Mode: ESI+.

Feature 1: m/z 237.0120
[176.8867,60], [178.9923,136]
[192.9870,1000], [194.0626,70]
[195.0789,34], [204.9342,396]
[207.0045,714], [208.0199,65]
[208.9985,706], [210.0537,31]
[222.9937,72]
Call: Reads as inorganic or metal-containing ion. A better scan would help confirm this. (p = 0.78). Eluted at 12.1 min.

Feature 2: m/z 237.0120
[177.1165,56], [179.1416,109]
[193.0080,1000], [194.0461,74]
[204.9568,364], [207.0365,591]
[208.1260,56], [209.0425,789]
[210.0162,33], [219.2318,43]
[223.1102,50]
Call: Reads as inorganic or metal-containing ion. A better scan would help confirm this. (p = 0.69). Eluted at 12.1 min.

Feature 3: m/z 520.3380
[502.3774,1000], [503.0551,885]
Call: Tentative composition C26H51NO7P+. A better scan would help confirm this. Much of the strong signal is not assigned to this ion. Eluted at 12.1 min.

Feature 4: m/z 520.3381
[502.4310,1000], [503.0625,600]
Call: Tentative composition C26H51NO7P+. A better scan would help confirm this. Much of the strong signal is not assigned to this ion. Eluted at 12.2 min.

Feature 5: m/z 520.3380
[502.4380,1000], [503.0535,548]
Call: Tentative composition C26H51NO7P+. A better scan would help confirm this. Much of the strong signal is not assigned to this ion. Eluted at 12.2 min.

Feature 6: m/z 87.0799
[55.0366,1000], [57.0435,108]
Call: The ion is C5H11O+. A better scan would help confirm this. Much of the strong signal is not assigned to this ion. Eluted at 12.2 min.

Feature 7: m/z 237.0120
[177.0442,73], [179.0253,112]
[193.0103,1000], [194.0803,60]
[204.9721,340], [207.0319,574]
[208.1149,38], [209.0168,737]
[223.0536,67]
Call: Reads as iron adduct ion (FeC6H15NO3S+). (p = 0.53). Eluted at 12.2 min.

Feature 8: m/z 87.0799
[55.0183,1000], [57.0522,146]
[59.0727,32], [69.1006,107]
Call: Tentative composition C5H11O+. Much of the strong signal is not assigned to this ion. Eluted at 12.2 min.

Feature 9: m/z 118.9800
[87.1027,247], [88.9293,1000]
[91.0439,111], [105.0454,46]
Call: Reads as inorganic or metal-containing ion. A better scan would help confirm this. (p = 0.78). Eluted at 12.5 min.

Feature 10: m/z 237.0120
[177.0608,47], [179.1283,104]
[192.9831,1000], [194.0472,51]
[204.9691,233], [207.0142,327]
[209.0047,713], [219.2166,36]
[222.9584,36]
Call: Reads as inorganic or metal-containing ion. A better scan would help confirm this. (p = 0.77). Eluted at 12.5 min.

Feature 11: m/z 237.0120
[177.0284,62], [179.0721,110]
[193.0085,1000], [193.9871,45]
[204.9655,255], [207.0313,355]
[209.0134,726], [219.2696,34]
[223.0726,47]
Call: Reads as inorganic or metal-containing ion. A better scan would help confirm this. (p = 0.78). Eluted at 12.6 min.

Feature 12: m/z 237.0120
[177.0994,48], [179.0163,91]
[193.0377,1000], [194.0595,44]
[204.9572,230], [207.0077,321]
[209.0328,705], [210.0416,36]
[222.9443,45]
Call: Reads as inorganic or metal-containing ion. A better scan would help confirm this. (p = 0.67). Eluted at 12.6 min.

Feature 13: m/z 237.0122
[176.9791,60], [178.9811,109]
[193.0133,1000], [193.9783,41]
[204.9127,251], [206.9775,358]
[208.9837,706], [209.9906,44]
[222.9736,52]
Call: Reads as inorganic or metal-containing ion. (p = 0.65). Eluted at 12.6 min.

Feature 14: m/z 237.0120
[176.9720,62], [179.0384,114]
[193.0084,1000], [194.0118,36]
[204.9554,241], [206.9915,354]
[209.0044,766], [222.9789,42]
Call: Reads as inorganic or metal-containing ion. A better scan would help confirm this. (p = 0.78). Eluted at 12.6 min.

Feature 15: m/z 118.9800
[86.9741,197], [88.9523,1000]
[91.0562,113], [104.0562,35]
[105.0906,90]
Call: Reads as inorganic or metal-containing ion. A better scan would help confirm this. (p = 0.78). Eluted at 12.6 min.

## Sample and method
Source: Homo sapiens
Mass spectrometer: LTQ Orbitrap Velos (Thermo Scientific)
Preparation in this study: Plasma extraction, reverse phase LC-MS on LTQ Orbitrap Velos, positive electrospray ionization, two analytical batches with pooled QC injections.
Material: maternal plasma
Title: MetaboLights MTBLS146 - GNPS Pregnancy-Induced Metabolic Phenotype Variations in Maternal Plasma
Keywords: Homo sapiens
Accession: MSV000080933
